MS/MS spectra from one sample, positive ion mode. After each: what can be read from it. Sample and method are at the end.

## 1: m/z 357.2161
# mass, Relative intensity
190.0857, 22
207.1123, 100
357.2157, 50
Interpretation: Fragments: 207.1123 C11H15N2O2+, 190.0857 C11H12NO2+. C21H29N2O3+; most likely C21H28N2O3 as [M+H]+. No structure assigned. RT = 3.7 min

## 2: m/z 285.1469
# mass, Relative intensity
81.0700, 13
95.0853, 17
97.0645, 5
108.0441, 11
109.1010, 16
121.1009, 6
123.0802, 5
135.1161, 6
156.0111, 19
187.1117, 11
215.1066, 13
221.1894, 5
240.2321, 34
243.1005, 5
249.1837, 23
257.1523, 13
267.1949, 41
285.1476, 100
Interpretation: Neutral losses: CO to 257.1523, C3H6 to 243.1005. Tentative composition C18H21O3+. A better scan would help confirm this. RT = 4.2 min

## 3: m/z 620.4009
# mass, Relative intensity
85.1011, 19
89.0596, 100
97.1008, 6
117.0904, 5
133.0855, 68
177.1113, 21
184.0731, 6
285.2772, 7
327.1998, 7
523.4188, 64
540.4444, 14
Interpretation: Neutral losses: SO3 to 540.4444. Fragments: 133.0855 C6H13O3+, 89.0596 C4H9O2+. [M+NH4]+ of C28H58O11S; probably CCCCCCCCCCCCCCOCCOCCOCCOCCOCCOCCOCCOS(=O)(=O)O or a near isomer. Class: Organic sulfuric acids and derivatives. RT = 6.2 min.
Chance of each structure for C28H58O11S [M+NH4]+: CCCCCCCCCCCCCCOCCOCCOCCOCCOCCOCCOCCOS(=O)(=O)O: 0.72; not listed: 0.28

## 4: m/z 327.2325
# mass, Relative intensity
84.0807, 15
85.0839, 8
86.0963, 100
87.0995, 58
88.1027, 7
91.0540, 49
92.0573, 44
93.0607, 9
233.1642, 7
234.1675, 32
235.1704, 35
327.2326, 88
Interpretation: Fragments with one fitting formula: 91.0540 C7H7+, 86.0963 C5H12N+, 84.0807 C5H10N+. Often a marker: 91.0540 (benzyl or tropylium), 86.0963 (leucine or isoleucine immonium); isomers are possible. No confident formula. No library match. RT = 3.1 min

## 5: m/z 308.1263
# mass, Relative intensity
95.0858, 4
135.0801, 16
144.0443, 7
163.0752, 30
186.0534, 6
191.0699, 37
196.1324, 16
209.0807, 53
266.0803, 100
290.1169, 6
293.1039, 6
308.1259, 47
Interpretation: Neutral losses: C3H6 to 266.0803. Fragments with one fitting formula: 135.0801 C9H11O+. Candidate ion formulas, none certain: C11H22N3O5S+ 0.10. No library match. RT = 4.3 min

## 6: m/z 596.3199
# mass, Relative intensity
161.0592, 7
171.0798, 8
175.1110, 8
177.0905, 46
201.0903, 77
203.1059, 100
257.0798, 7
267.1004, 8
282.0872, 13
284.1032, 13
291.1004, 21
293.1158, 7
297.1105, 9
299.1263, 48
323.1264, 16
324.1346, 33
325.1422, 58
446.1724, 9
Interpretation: Candidate ion formulas, none certain: C34H46NO8+ 0.78; C29H51NNaO8S+ 0.10. Assuming C34H46NO8+: fragment formulas: 325.1422 C20H21O4+, 203.1059 C13H15O2+, 201.0903 C13H13O2+. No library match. RT = 5.9 min

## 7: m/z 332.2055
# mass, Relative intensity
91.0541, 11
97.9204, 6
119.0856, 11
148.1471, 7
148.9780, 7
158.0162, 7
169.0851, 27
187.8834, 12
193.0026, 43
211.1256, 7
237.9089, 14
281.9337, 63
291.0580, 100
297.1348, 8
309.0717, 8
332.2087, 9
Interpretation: Fragments with one fitting formula: 119.0856 C9H11+, 91.0541 C7H7+. No confident formula. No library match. RT = 9.7 min

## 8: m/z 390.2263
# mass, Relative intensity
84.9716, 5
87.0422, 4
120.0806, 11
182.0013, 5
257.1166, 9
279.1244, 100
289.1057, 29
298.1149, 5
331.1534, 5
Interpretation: Composition C22H32NO5+; not identified further. A better scan would help confirm this. RT = 4.1 min

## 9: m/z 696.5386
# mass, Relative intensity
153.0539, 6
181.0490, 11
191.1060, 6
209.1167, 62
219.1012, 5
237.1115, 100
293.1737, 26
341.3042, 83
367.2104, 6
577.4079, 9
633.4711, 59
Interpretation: Candidate ion formulas, none certain: C40H74NO8+ 0.89. The first would be C40H73NO8 as [M+H]+. Assuming C40H74NO8+: assigned ions: 633.4711 C38H65O7+, 341.3042 C21H41O3+, 293.1737 C17H25O4+, 237.1115 C13H17O4+, 209.1167 C12H17O3+, 181.0490 C9H9O4+. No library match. RT = 7.8 min

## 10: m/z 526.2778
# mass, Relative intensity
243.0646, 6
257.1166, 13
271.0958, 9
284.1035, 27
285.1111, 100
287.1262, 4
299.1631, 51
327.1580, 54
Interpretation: Candidate ion formulas, none certain: C30H40NO7+ 0.90. Assuming C30H40NO7+: fragments: 327.1580 C20H23O4+, 299.1631 C19H23O3+, 285.1111 C17H17O4+, 257.1166 C16H17O3+. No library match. RT = 4.6 min

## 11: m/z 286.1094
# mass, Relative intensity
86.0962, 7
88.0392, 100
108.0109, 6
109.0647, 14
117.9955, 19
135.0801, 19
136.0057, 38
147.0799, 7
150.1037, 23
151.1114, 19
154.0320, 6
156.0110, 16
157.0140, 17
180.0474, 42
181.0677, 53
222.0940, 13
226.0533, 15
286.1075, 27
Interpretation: Neutral losses: CH2O2 + H2O to 222.0940. Peaks explained: 181.0677 C10H13OS+, 180.0474 C9H10NOS+, 136.0057 C3H6NO3S+, 88.0392 C3H6NO2+. C13H20NO4S+; most likely C13H19NO4S as [M+H]+. No structure assigned. RT = 2.7 min

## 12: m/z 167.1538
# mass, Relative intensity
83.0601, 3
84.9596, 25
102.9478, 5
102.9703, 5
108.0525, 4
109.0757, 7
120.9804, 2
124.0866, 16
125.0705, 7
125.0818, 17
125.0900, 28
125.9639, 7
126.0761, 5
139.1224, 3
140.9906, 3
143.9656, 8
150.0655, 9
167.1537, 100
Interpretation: Neutral losses: C2H4 to 139.1224. Tentative composition C10H19N2+. Another ion of the same compound would help confirm this. RT = 9.7 min

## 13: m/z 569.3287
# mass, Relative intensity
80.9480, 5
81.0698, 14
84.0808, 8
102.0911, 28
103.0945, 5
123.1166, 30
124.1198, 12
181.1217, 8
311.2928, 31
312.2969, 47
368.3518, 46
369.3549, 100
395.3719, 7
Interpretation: Fragments with one fitting formula: 123.1166 C9H15+, 102.0911 C5H12NO+, 81.0698 C6H9+. No confident formula. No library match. RT = 6.6 min

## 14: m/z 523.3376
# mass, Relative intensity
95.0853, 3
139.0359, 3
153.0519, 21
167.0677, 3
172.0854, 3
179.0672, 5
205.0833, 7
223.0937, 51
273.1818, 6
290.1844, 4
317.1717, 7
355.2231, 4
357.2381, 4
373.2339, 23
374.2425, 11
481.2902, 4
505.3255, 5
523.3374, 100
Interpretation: Fragments with one fitting formula: 95.0853 C7H11+. Candidate ion formulas, none certain: C31H48NaO5+ 0.32. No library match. RT = 6.6 min

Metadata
Source: Homo sapiens
MS platform: Q Exactive
Study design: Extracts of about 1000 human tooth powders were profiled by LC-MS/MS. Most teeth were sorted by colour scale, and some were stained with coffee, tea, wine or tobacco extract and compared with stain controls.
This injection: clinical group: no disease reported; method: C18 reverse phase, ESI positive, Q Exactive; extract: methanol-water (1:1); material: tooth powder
Dataset: phase2 1000 teeth
Accession: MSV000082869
